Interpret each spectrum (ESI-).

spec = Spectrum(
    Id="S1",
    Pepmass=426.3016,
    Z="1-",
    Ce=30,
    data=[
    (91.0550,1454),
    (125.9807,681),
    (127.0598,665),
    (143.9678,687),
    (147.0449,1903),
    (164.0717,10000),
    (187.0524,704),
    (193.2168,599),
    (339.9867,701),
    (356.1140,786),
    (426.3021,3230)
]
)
Tentatively the lipid FA 18:2 amide of phenylalanine (C27H41NO3, [M-H]-). This scan alone may not settle the call. Elutes at 5.4 min.
Peak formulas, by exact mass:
- 426.3021: C27H40NO3- precursor
- 164.0717: C9H10NO2-
- 147.0449: C9H7O2-
- 91.0550: C7H7-

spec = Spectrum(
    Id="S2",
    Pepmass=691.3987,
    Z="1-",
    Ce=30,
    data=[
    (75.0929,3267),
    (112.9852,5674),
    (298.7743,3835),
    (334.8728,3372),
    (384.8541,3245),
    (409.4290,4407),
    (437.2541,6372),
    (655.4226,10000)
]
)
Ion formula C39H60ClO8-; adduct and structure open. Another ion of the same compound would help confirm this. Elutes at 5.4 min.

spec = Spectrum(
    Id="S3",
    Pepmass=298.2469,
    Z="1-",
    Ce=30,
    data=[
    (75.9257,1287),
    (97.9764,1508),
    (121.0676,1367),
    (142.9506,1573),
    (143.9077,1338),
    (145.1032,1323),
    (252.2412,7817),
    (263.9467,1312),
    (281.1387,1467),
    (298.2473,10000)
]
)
Ion formula C18H33O3-; adduct and structure open. The selected precursor is its M+1 isotope peak. Elutes at 5.4 min.

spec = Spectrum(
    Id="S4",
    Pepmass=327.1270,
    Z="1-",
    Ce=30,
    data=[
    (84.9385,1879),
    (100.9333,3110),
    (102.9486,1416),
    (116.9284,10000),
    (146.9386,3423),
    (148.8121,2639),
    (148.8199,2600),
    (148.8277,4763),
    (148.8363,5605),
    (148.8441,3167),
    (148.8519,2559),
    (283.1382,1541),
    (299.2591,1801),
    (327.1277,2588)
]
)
Reads as iron adduct ion (FeC15H27O4-). This scan alone may not settle the call. Elutes at 5.4 min.

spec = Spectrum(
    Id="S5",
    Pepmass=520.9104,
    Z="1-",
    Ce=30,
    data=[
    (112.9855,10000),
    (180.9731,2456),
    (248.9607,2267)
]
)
Reads as inorganic or metal-containing ion. Elutes at 5.4 min.

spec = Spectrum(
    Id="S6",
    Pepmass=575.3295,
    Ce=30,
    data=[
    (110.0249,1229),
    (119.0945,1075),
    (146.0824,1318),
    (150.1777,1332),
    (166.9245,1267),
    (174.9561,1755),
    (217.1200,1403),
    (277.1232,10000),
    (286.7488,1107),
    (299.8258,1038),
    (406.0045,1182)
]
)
Likely formula C29H52N2O5S ([M+Cl]-, ion C29H52ClN2O5S-). This scan alone may not settle the call. Elutes at 5.4 min.
Peak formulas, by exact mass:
- 217.1200: C9H17N2O4-
- 174.9561: C4ClN2O4-
- 146.0824: C6H12NO3-
- 110.0249: C5H4NO2-
Ranked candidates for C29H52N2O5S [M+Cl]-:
- CCCCCC=CCC=CCCCCCCCC(=O)SCCNC(=O)CCNC(=O)C(O)C(C)(C)CO (in silico) 0.14
- something else 0.86

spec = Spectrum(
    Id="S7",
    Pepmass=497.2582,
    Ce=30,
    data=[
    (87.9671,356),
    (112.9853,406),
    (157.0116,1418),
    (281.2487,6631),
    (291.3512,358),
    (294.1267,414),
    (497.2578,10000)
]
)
Likely formula C26H42O7S ([M-H]-, ion C26H41O7S-). This scan alone may not settle the call. Elutes at 5.4 min.
Peak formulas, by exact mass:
- 497.2578: C26H41O7S- precursor
- 281.2487: C18H33O2-

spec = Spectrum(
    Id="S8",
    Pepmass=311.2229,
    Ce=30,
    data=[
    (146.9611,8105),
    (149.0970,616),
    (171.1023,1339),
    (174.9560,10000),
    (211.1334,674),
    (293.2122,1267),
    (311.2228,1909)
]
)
Best ion formula, uncertain: C18H31O4-. Some main peaks are unassigned, so the spectrum may be mixed. The spectrum may be mixed. Elutes at 5.4 min.

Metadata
Organism: Helicoverpa armigera
Acquired on: Thermo Fusion Tribrid Orbitrap
Treatment: artificial diet (control)
Medium: artificial diet
Time: mid response (12-24 h)
Method: negative mode
Material: whole larvae
Sample metadata: sample source: Mid
Data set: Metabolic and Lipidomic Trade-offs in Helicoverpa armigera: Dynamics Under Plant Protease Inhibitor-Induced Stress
